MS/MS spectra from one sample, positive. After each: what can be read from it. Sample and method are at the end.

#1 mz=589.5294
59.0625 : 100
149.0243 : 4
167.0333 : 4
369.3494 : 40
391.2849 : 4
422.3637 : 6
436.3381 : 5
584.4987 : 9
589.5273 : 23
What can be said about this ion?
The ion is C37H69N2O3+. Another ion of the same compound would help confirm this. Much of the strong signal is not assigned to this ion. Observed at 8.2 min.

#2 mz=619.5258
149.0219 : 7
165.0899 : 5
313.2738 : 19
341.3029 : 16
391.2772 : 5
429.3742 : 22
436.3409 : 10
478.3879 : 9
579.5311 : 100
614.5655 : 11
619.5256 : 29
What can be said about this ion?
Ion formula probably C37H72NaO5+. Observed at 8.5 min.
Peak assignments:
  165.0899 = C10H13O2+
  313.2738 = C19H37O3+
  341.3029 = C21H41O3+
  619.5256 = C37H72NaO5+ (precursor)

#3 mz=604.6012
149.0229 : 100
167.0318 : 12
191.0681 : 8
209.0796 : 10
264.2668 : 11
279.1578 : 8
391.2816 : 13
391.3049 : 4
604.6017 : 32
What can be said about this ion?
Ion formula probably C40H78NO2+. Much of the strong signal is not assigned to this ion. Observed at 8.5 min.

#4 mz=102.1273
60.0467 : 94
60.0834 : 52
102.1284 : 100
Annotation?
Ion formula probably C6H16N+. Much of the strong signal is not assigned to this ion. Observed at 8.4 min.

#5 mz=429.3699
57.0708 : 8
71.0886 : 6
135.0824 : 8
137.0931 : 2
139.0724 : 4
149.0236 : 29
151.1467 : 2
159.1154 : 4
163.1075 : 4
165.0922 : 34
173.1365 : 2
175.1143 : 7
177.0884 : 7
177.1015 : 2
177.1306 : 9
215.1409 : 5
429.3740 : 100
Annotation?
Ion formula probably C29H49O2+. This scan alone may not settle the call. Observed at 8.5 min.

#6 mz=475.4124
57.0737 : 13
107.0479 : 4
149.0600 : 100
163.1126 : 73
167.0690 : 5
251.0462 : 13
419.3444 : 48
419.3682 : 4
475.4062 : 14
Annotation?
[M+H]+ of C31H54O3; a weak lead is octadecyl 3-(3-tert-butyl-4-hydroxyphenyl)propanoate, CCCCCCCCCCCCCCCCCCOC(=O)CCc1ccc(O)c(C(C)(C)C)c1 or something close to it. (p = 0.56). Observed at 8.3 min.
Peak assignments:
  107.0479 = C7H7O+
  149.0600 = C9H9O2+
  163.1126 = C11H15O+
  167.0690 = C9H11O3+
Ranked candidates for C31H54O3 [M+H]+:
  0.56 octadecyl 3-(3-tert-butyl-4-hydroxyphenyl)propanoate, CCCCCCCCCCCCCCCCCCOC(=O)CCc1ccc(O)c(C(C)(C)C)c1
  0.06 tetradecyl 3-(3,5-ditert-butyl-4-hydroxyphenyl)propanoate, CCCCCCCCCCCCCCOC(=O)CCc1cc(C(C)(C)C)c(O)c(C(C)(C)C)c1
  0.04 octadecan-2-yl 3-(3-tert-butyl-4-hydroxyphenyl)propanoate, CCCCCCCCCCCCCCCCC(C)OC(=O)CCc1ccc(O)c(C(C)(C)C)c1
  0.04 octadecyl 3-(2-tert-butyl-4-hydroxyphenyl)propanoate, CCCCCCCCCCCCCCCCCCOC(=O)CCc1ccc(O)cc1C(C)(C)C
  0.30 none of these

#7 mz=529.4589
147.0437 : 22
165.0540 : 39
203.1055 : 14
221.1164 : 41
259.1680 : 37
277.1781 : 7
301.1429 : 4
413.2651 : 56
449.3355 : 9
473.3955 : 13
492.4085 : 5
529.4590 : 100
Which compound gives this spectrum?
The ion is C35H61O3+. (p = 0.99). Observed at 8.4 min.
Peak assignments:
  147.0437 = C9H7O2+
  165.0540 = C9H9O3+
  203.1055 = C13H15O2+
  221.1164 = C13H17O3+
  259.1680 = C17H23O2+
  277.1781 = C17H25O3+
  473.3955 = C31H53O3+
  529.4590 = C35H61O3+ (precursor)

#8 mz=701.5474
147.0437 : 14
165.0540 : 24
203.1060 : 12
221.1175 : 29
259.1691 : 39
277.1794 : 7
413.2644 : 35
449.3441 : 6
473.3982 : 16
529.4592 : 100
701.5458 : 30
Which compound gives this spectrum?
Ion formula probably C45H74NaO4+. Another ion of the same compound would help confirm this. (p = 0.66). Observed at 8.4 min.
Peak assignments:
  147.0437 = C9H7O2+
  165.0540 = C9H9O3+
  203.1060 = C13H15O2+
  221.1175 = C13H17O3+
  259.1691 = C17H23O2+
  277.1794 = C17H25O3+
  413.2644 = C24H38NaO4+
  701.5458 = C45H74NaO4+ (precursor)

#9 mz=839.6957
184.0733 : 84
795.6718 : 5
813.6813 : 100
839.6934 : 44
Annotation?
Likely formula C49H95N2O6P ([M+H]+, ion C49H96N2O6P+). (p = 0.81). Observed at 8.1 min.
Peak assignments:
  184.0733 = C5H15NO4P+
  795.6718 = C47H92N2O5P+
  813.6813 = C47H94N2O6P+
  839.6934 = C49H96N2O6P+ (precursor)

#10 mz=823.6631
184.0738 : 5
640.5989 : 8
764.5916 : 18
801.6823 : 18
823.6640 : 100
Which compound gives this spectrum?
Likely formula C46H93N2O6P ([M+Na]+, ion C46H93N2NaO6P+). (p = 0.86). Observed at 8.3 min.
Peak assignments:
  764.5916 = C43H84NNaO6P+
  823.6640 = C46H93N2NaO6P+ (precursor)

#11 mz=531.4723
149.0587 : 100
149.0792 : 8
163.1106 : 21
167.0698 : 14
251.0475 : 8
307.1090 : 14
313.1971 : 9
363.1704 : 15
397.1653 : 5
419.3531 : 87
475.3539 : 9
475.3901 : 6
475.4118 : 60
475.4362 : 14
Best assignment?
Likely Irganox 1076, CCCCCCCCCCCCCCCCCCOC(=O)CCc1cc(C(C)(C)C)c(O)c(C(C)(C)C)c1 or a close isomer (C35H62O3, [M+H]+). Class: Fatty Acyls. (p = 0.73). Observed at 8.3 min.
Peak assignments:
  149.0587 = C9H9O2+
  163.1106 = C11H15O+
  167.0698 = C9H11O3+
  419.3531 = C27H47O3+
  475.4118 = C31H55O3+
Ranked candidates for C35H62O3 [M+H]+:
  0.73 Irganox 1076, CCCCCCCCCCCCCCCCCCOC(=O)CCc1cc(C(C)(C)C)c(O)c(C(C)(C)C)c1
  0.27 none of these

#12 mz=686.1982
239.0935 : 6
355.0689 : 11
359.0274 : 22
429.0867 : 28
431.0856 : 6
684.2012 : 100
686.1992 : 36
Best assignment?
Reads as siloxane background ion. (p = 0.95). Observed at 8.1 min.

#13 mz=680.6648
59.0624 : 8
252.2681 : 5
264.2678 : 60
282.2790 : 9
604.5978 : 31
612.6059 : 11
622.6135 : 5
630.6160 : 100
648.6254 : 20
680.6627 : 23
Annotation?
Reads as inorganic or metal-containing ion. This scan alone may not settle the call. (p = 0.77). Observed at 8.5 min.

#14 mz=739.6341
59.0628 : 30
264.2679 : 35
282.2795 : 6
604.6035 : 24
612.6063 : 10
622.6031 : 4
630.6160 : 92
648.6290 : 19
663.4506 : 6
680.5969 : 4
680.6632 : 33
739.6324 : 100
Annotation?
Ion formula probably C47H83N2O4+. Another ion of the same compound would help confirm this. (p = 0.78). Observed at 8.5 min.
Peak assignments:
  264.2679 = C18H34N+
  282.2795 = C18H36NO+
  604.6035 = C40H78NO2+
  612.6063 = C42H78NO+
  630.6160 = C42H80NO2+
  680.5969 = C45H78NO3+
  739.6324 = C47H83N2O4+ (precursor)

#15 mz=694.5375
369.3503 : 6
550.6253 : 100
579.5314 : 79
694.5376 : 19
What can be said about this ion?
The ion is C37H77NO8P+. Much of the strong signal is not assigned to this ion. Observed at 8.4 min.

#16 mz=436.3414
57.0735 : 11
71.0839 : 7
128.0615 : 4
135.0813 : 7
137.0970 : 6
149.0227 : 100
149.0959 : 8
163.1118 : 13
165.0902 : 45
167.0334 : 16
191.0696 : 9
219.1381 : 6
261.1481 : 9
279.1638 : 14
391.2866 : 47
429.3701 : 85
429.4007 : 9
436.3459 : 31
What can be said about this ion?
Ion formula probably C26H46NO4+. (p = 0.57). Observed at 8.5 min.
Peak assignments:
  135.0813 = C9H11O+
  137.0970 = C9H13O+
  149.0227 = C8H5O3+
  149.0959 = C10H13O+
  163.1118 = C11H15O+
  165.0902 = C10H13O2+
  167.0334 = C8H7O4+
  191.0696 = C11H11O3+
  219.1381 = C14H19O2+
  436.3459 = C26H46NO4+ (precursor)

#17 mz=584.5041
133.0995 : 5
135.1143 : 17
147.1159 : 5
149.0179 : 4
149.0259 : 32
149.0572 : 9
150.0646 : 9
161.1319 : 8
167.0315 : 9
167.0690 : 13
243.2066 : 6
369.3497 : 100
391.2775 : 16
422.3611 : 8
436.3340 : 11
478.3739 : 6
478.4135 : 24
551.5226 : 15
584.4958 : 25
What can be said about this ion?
Ion formula probably C38H66NO3+. (p = 0.70). Observed at 8.2 min.
Peak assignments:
  147.1159 = C11H15+
  161.1319 = C12H17+
  167.0690 = C9H11O3+
  369.3497 = C27H45+
  422.3611 = C26H48NO3+
  478.4135 = C34H54O+•
  584.4958 = C38H66NO3+ (precursor)

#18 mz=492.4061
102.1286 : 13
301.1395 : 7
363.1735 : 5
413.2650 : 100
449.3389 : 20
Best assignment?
Ion formula probably C30H54NO4+. This scan alone may not settle the call. Much of the strong signal is not assigned to this ion. Observed at 8.4 min.

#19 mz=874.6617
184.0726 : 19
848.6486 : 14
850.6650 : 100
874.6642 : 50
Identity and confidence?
Ion formula probably C52H93NO7P+. This scan alone may not settle the call. Observed at 8.1 min.

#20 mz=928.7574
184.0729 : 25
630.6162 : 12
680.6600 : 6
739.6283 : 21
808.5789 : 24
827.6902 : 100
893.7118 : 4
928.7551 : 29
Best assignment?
Ion formula probably C57H102NO8+. The call may need more than this one scan. (p = 0.66). Observed at 8.5 min.
Peak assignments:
  184.0729 = C9H12O4+•
  630.6162 = C42H80NO2+
  827.6902 = C56H91O4+
  928.7551 = C57H102NO8+ (precursor)

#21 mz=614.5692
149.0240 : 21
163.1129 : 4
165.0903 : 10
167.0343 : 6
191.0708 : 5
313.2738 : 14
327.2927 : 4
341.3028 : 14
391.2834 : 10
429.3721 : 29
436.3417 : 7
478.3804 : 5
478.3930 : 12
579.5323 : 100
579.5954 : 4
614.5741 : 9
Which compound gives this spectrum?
Ion formula probably C37H76NO5+. Observed at 8.5 min.
Peak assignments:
  165.0903 = C10H13O2+
  313.2738 = C19H37O3+
  341.3028 = C21H41O3+
  579.5323 = C37H71O4+
  614.5741 = C37H76NO5+ (precursor)

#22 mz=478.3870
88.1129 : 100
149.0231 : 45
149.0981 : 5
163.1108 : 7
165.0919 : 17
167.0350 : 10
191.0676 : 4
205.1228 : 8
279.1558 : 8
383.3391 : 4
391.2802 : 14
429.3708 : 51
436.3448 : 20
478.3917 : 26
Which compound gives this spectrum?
The ion is C29H52NO4+. This scan alone may not settle the call. (p = 0.95). Observed at 8.5 min.
Peak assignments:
  88.1129 = C5H14N+
  149.0231 = C8H5O3+
  163.1108 = C11H15O+
  165.0919 = C10H13O2+
  205.1228 = C13H17O2+
  478.3917 = C29H52NO4+ (precursor)

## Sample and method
Organism or sample type: Homo sapiens
Material: plasma
Data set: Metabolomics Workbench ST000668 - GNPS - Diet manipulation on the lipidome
